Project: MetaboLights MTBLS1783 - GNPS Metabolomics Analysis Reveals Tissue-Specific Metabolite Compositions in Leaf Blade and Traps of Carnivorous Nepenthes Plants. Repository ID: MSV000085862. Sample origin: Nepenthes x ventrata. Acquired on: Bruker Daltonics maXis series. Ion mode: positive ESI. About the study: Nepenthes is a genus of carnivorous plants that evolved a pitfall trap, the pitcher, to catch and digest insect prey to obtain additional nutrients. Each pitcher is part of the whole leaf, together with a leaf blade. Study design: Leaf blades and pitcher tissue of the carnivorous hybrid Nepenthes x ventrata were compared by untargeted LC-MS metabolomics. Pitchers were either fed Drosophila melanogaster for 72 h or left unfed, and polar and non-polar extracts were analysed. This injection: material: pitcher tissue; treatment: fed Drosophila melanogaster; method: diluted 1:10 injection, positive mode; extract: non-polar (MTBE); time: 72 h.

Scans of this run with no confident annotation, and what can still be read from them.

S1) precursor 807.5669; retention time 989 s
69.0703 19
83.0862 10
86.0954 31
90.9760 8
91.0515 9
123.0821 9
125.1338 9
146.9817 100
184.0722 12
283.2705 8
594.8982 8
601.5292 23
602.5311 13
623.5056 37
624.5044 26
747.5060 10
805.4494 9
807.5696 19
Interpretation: Tentatively the lipid PC 36:3 (C44H82NO8P, [M+Na]+). What was isolated is the M+1 isotope of that ion.

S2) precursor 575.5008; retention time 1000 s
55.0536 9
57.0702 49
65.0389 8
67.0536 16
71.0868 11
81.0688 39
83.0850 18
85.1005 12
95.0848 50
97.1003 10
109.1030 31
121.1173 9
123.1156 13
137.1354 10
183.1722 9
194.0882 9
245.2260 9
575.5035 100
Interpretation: Likely formula C37H68O5 ([M+H-H2O]+, ion C37H67O4+). Class: Glycerolipids.
Peaks: 55.0536 C4H7+; 57.0702 C4H9+; 65.0389 C5H5+; 67.0536 C5H7+; 81.0688 C6H9+; 83.0850 C6H11+; 85.1005 C6H13+; 95.0848 C7H11+; 97.1003 C7H13+; 123.1156 C9H15+; 245.2260 C18H29+; 575.5035 C37H67O4+ precursor

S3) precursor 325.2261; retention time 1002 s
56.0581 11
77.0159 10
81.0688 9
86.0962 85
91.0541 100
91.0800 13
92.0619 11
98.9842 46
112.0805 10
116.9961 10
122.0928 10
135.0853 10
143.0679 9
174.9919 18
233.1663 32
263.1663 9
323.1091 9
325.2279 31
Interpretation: The ion is C21H29N2O+. A better scan would help confirm this.
Peaks: 81.0688 C6H9+; 86.0962 C5H12N+; 91.0541 C7H7+; 92.0619 C7H8+•; 325.2279 C21H29N2O+ precursor

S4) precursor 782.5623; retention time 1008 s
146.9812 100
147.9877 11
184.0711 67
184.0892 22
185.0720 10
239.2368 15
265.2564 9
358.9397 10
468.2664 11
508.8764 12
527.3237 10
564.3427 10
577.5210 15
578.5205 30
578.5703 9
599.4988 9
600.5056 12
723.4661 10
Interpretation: Tentatively the lipid PC O-34:2;O (C42H82NO8P, [M+Na]+).
Peaks: 146.9812 C2H5NaO4P+; 239.2368 C16H31O+; 577.5210 C40H67NO+•; 599.4988 C37H68NaO4+; 600.5056 C33H72NNaO4P+

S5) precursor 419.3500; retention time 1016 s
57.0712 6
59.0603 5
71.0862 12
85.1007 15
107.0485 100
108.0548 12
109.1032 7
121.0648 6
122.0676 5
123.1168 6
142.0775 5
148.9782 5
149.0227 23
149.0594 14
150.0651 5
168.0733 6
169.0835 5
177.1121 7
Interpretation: Likely formula C27H46O3 ([M+H]+, ion C27H47O3+). Class: Fatty Acyls.
Peaks: 71.0862 C5H11+; 85.1007 C6H13+; 107.0485 C7H7O+; 121.0648 C8H9O+; 123.1168 C9H15+; 149.0594 C9H9O2+
Structure candidates for C27H46O3 [M+H]+, most likely first: octadecyl 3-(4-hydroxyphenyl)propanoate, CCCCCCCCCCCCCCCCCCOC(=O)CCc1ccc(O)cc1 0.29; other 0.71

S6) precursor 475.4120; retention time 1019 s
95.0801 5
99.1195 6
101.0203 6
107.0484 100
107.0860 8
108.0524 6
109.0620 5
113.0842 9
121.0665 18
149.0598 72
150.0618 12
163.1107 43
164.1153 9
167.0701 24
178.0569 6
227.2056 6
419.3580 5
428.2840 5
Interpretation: Best ion formula, uncertain: C31H55O3+. A better scan would help confirm this.
Peaks: 107.0484 C7H7O+; 107.0860 C8H11+; 149.0598 C9H9O2+; 163.1107 C11H15O+; 167.0701 C9H11O3+
Structure candidates for C31H54O3 [M+H]+, most likely first: octadecyl 3-(3-tert-butyl-4-hydroxyphenyl)propanoate, CCCCCCCCCCCCCCCCCCOC(=O)CCc1ccc(O)c(C(C)(C)C)c1 0.24; other 0.76

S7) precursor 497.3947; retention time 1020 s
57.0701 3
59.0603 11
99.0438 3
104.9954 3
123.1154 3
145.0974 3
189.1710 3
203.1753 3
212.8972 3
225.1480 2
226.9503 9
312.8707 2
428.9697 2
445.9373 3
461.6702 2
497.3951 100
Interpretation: The ion is C31H54NaO3+. This ion alone may not settle the call.

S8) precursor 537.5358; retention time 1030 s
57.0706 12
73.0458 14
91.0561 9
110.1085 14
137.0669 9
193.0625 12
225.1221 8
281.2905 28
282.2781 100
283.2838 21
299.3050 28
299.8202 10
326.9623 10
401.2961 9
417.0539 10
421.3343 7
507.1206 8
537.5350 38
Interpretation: Tentatively N-[2-(hexadecanoylamino)ethyl]hexadecanamide, CCCCCCCCCCCCCCCC(=O)NCCNC(=O)CCCCCCCCCCCCCCC or a related isomer (C34H68N2O2, [M+H]+). Class: Fatty Acyls. A better scan would help confirm this.
Peaks: 57.0706 C4H9+; 282.2781 C18H36NO+; 299.3050 C18H39N2O+; 537.5350 C34H69N2O2+ precursor
Structure candidates for C34H68N2O2 [M+H]+, most likely first: N-[2-(hexadecanoylamino)ethyl]hexadecanamide, CCCCCCCCCCCCCCCC(=O)NCCNC(=O)CCCCCCCCCCCCCCC 0.58; other 0.42
